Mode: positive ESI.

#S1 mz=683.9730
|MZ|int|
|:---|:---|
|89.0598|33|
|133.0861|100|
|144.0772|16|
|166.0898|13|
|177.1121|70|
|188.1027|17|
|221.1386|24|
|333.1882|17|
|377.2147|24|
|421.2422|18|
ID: By mass alone: 89.0598 C4H9O2+. Possible markers: 89.0598 (polyethylene glycol unit). tR 8.1 min.

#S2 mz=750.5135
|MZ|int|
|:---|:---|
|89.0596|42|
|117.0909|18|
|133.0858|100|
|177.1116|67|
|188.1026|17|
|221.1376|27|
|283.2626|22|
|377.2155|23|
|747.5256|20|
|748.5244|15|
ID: By mass alone: 89.0596 C4H9O2+. Possible markers: 89.0596 (polyethylene glycol unit). tR 8.0 min.

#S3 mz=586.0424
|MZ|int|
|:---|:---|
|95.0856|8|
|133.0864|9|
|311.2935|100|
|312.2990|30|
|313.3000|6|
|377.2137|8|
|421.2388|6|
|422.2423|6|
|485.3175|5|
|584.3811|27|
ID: By mass alone: 95.0856 C7H11+. tR 7.6 min.

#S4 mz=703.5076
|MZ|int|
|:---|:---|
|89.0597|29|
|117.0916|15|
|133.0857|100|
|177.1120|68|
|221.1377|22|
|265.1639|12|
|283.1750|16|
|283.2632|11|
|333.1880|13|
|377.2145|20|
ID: By mass alone: 117.0916 C6H13O2+, 89.0597 C4H9O2+. Possible markers: 89.0597 (polyethylene glycol unit). tR 8.0 min.

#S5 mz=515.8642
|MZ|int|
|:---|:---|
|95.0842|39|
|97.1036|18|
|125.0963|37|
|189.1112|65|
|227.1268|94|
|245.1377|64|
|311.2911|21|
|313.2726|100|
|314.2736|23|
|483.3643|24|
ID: No confident match or formula. tR 7.7 min.

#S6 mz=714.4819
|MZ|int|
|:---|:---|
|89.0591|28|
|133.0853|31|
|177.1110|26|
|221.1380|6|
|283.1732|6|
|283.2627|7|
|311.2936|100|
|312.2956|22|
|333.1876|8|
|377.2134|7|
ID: By mass alone: 89.0591 C4H9O2+. Possible markers: 89.0591 (polyethylene glycol unit). tR 7.5 min.

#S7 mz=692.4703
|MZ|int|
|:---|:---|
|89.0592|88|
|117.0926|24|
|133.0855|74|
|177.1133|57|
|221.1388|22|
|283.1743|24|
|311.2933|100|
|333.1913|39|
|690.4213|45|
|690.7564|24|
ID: By mass alone: 89.0592 C4H9O2+. Possible markers: 89.0592 (polyethylene glycol unit). tR 7.5 min.

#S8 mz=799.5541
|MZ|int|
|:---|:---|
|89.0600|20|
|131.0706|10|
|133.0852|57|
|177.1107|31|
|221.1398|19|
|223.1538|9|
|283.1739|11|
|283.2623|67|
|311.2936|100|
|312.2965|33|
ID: By mass alone: 131.0706 C6H11O3+, 89.0600 C4H9O2+. Possible markers: 89.0600 (polyethylene glycol unit). tR 7.4 min.

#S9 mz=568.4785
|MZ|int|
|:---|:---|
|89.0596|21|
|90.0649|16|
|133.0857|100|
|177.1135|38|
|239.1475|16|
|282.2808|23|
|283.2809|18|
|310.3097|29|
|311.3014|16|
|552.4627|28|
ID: Best ion formula, uncertain: C30H66NO8+. tR 7.8 min.

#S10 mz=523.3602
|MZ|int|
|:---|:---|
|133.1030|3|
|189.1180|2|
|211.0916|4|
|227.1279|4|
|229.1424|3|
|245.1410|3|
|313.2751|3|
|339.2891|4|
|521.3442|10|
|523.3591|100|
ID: Best ion formula, uncertain: C28H52NaO7+. A better scan would help confirm this. tR 7.7 min.

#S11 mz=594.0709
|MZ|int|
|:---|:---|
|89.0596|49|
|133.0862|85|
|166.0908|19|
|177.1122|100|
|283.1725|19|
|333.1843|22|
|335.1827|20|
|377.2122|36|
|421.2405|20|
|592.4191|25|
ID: By mass alone: 89.0596 C4H9O2+. Possible markers: 89.0596 (polyethylene glycol unit). tR 7.9 min.

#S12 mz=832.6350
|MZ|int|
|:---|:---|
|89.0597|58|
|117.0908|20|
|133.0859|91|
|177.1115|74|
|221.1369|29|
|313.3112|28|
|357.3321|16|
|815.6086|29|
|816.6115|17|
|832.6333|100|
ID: Likely formula C42H86O14 ([M+NH4]+, ion C42H90NO14+). (p = 0.79). tR 7.7 min.
Assigned peaks: 832.6333: precursor | 815.6086: C42H87O14+ (loss of NH3) | 313.3112: C20H41O2+ | 117.0908: C6H13O2+ | 89.0597: C4H9O2+
Candidates for C42H86O14 [M+NH4]+, with the chance of each: 0.26 CCCCCCCCCCCCCCCCOCCOCCOCCOCCOCCOCCOCCOCCOCCOCCOCCOCCOCCO | 0.74 none of these

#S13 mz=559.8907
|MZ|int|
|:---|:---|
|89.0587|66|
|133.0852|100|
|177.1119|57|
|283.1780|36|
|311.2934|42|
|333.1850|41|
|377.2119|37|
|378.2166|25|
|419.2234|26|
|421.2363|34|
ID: By mass alone: 89.0587 C4H9O2+. Possible markers: 89.0587 (polyethylene glycol unit). tR 7.6 min.

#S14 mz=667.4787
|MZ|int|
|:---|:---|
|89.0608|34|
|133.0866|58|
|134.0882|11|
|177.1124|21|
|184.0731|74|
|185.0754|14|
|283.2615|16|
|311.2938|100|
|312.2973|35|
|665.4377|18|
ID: By mass alone: 89.0608 C4H9O2+. Possible markers: 89.0608 (polyethylene glycol unit). tR 7.5 min.

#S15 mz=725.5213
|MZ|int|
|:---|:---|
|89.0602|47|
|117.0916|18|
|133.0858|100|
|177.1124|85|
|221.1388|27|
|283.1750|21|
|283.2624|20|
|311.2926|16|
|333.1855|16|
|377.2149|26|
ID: By mass alone: 117.0916 C6H13O2+, 89.0602 C4H9O2+. Possible markers: 89.0602 (polyethylene glycol unit). tR 8.0 min.

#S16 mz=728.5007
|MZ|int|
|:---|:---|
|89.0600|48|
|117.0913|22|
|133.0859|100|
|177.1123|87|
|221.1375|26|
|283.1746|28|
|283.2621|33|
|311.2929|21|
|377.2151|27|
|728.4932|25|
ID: By mass alone: 89.0600 C4H9O2+. Possible markers: 89.0600 (polyethylene glycol unit). tR 8.0 min.

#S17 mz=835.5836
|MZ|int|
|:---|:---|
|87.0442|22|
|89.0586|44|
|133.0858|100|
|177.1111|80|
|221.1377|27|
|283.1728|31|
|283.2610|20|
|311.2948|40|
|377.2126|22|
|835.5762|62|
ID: By mass alone: 87.0442 C4H7O2+. tR 7.9 min.

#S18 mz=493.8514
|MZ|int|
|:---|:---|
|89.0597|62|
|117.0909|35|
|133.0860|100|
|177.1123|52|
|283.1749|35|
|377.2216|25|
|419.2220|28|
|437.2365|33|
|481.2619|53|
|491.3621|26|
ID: By mass alone: 89.0597 C4H9O2+. Possible markers: 89.0597 (polyethylene glycol unit). tR 7.7 min.

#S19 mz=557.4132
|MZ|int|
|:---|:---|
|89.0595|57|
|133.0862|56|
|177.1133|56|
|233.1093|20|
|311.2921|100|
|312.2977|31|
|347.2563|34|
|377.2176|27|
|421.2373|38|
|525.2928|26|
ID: By mass alone: 89.0595 C4H9O2+. Possible markers: 89.0595 (polyethylene glycol unit). tR 7.6 min.

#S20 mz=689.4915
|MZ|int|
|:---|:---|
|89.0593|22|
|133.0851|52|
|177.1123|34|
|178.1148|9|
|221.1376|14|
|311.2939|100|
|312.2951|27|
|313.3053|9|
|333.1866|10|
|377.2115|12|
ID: By mass alone: 89.0593 C4H9O2+. Possible markers: 89.0593 (polyethylene glycol unit). tR 7.5 min.

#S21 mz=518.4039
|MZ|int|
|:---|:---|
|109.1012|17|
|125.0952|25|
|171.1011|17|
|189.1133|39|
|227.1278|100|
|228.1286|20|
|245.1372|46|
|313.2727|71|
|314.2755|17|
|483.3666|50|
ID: Best ion formula, uncertain: C28H56NO7+. tR 7.7 min.
Assigned peaks: 483.3666: C28H51O6+ (loss of H2O + NH3) | 313.2727: C19H37O3+ | 245.1372: C12H21O5+ | 227.1278: C12H19O4+ | 189.1133: C9H17O4+ | 171.1011: C9H15O3+ | 125.0952: C8H13O+ | 109.1012: C8H13+

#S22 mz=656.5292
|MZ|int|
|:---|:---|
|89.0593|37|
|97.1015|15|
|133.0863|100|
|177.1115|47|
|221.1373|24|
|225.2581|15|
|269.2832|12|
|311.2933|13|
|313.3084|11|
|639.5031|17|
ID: [M+NH4]+ of C34H70O10; a weak lead is CCCCCCCCCCCCCCCCOCCOCCOCCOCCOCCOCCOCCOCCOCCO or something close to it. Class: Organooxygen compounds. (p = 0.51). tR 7.8 min.
Assigned peaks: 639.5031: C34H71O10+ (loss of NH3) | 313.3084: C20H41O2+ | 311.2933: C20H39O2+ | 269.2832: C18H37O+ | 225.2581: C16H33+ | 97.1015: C7H13+
Candidates for C34H70O10 [M+NH4]+, with the chance of each: 0.43 CCCCCCCCCCCCCCCCOCCOCCOCCOCCOCCOCCOCCOCCOCCO | 0.57 none of these

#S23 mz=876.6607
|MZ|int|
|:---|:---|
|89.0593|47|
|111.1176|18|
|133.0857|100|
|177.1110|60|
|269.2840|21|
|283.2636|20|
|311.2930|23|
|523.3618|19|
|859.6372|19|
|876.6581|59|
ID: [M+NH4]+ of C44H90O15; a weak lead is CCCCCCCCCCCCCCCCOCCOCCOCCOCCOCCOCCOCCOCCOCCOCCOCCOCCOCCOCCO or something close to it. (p = 0.51). tR 7.7 min.
Assigned peaks: 876.6581: precursor | 859.6372: C44H91O15+ (loss of NH3) | 311.2930: C20H39O2+ | 283.2636: C18H35O2+ | 269.2840: C18H37O+ | 111.1176: C8H15+ | 89.0593: C4H9O2+
Candidates for C44H90O15 [M+NH4]+, with the chance of each: 0.33 CCCCCCCCCCCCCCCCOCCOCCOCCOCCOCCOCCOCCOCCOCCOCCOCCOCCOCCOCCO | 0.67 none of these

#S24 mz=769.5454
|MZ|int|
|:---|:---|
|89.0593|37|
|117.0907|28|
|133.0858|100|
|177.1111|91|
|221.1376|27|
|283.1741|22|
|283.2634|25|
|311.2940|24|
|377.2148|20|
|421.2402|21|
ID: By mass alone: 89.0593 C4H9O2+. Possible markers: 89.0593 (polyethylene glycol unit). tR 8.0 min.

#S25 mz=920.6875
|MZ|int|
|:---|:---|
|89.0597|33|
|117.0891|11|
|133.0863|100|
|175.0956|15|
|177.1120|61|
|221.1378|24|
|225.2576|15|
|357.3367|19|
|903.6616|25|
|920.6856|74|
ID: Likely formula C46H94O16 ([M+NH4]+, ion C46H98NO16+). (p = 0.80). tR 7.7 min.
Assigned peaks: 920.6856: precursor | 903.6616: C46H95O16+ (loss of NH3) | 357.3367: C22H45O3+ | 225.2576: C16H33+ | 221.1378: C10H21O5+ | 175.0956: C8H15O4+ | 89.0597: C4H9O2+
Candidates for C46H94O16 [M+NH4]+, with the chance of each: 0.22 CCCCCCCCCCCCCCCCOCCOCCOCCOCCOCCOCCOCCOCCOCCOCCOCCOCCOCCOCCOCCO | 0.78 none of these

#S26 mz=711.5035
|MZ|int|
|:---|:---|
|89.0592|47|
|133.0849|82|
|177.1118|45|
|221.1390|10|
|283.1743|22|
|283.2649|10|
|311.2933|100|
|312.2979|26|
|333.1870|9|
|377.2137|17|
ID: By mass alone: 89.0592 C4H9O2+. Possible markers: 89.0592 (polyethylene glycol unit). tR 7.5 min.

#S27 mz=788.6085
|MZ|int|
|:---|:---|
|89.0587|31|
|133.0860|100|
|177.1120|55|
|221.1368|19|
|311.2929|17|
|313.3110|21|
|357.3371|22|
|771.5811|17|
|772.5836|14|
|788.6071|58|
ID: [M+NH4]+ of C40H82O13; a weak lead is CCCCCCCCCCCCCCCCOCCOCCOCCOCCOCCOCCOCCOCCOCCOCCOCCOCCO or something close to it. (p = 0.51). tR 7.7 min.
Assigned peaks: 788.6071: precursor | 771.5811: C40H83O13+ (loss of NH3) | 357.3371: C22H45O3+ | 313.3110: C20H41O2+ | 311.2929: C20H39O2+ | 89.0587: C4H9O2+
Candidates for C40H82O13 [M+NH4]+, with the chance of each: 0.35 CCCCCCCCCCCCCCCCOCCOCCOCCOCCOCCOCCOCCOCCOCCOCCOCCOCCO | 0.03 CCCCCCCCCCCCC(CC)COCCOCCOCCOCCOCCOCCOCCOCCOCCOCCOCCOCCO | 0.62 none of these

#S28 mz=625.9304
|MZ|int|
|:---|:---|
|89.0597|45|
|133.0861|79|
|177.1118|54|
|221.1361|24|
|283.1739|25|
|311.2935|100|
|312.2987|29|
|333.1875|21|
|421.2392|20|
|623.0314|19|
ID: By mass alone: 89.0597 C4H9O2+. Possible markers: 89.0597 (polyethylene glycol unit). tR 7.5 min.

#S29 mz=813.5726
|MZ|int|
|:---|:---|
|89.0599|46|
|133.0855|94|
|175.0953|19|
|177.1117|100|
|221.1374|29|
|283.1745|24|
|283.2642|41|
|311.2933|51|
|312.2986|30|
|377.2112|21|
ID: By mass alone: 89.0599 C4H9O2+. Possible markers: 89.0599 (polyethylene glycol unit). tR 7.9 min.

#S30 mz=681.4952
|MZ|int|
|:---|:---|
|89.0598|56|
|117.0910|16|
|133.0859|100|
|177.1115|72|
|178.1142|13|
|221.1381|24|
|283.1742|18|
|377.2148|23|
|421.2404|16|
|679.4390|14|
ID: By mass alone: 89.0598 C4H9O2+. Possible markers: 89.0598 (polyethylene glycol unit). tR 8.1 min.

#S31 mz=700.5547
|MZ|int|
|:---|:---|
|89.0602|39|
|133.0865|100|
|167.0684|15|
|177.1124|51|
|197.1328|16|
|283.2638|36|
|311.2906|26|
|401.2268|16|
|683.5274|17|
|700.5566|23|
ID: Likely formula C36H74O11 ([M+NH4]+, ion C36H78NO11+). Class: Organooxygen compounds. (p = 0.75). tR 7.8 min.
Assigned peaks: 700.5566: precursor | 683.5274: C36H75O11+ (loss of NH3) | 283.2638: C18H35O2+ | 197.1328: C15H17+ | 89.0602: C4H9O2+
Candidates for C36H74O11 [M+NH4]+, with the chance of each: 0.50 CCCCCCCCCCCCCCCCOCCOCCOCCOCCOCCOCCOCCOCCOCCOCCO | 0.50 none of these

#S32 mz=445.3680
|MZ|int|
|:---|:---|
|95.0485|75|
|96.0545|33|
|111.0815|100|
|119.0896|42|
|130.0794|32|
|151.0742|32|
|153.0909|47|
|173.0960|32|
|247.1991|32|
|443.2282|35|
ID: Best ion formula, uncertain: C29H49O3+. Much of the strong signal is not assigned to this ion. tR 7.8 min.

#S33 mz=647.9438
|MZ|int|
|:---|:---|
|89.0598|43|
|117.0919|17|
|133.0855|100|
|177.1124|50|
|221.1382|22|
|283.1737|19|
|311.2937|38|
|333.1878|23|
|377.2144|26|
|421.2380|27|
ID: By mass alone: 117.0919 C6H13O2+, 89.0598 C4H9O2+. Possible markers: 89.0598 (polyethylene glycol unit). tR 7.5 min.

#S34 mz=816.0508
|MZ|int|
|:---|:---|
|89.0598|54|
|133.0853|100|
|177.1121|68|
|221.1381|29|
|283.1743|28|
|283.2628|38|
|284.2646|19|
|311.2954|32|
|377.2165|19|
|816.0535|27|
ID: By mass alone: 89.0598 C4H9O2+. Possible markers: 89.0598 (polyethylene glycol unit). tR 7.9 min.

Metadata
Source: Homo sapiens
Instrument: maXis
Study design: Skin swab metabolomics from transplant recipients on immunosuppressant therapy. Swabs were taken from face, hand and axilla at two visits (clinic ). The design supports comparing body sites within the same subjects.
Sample: extract: methanol 100%; method: reverse phase C18, ESI positive, maXis Impact HD; side: Left; time: clinic visit; clinical group: transplant recipients, chronic illness; material: face skin swab; treatment: immunosuppressant therapy after organ transplant
Project: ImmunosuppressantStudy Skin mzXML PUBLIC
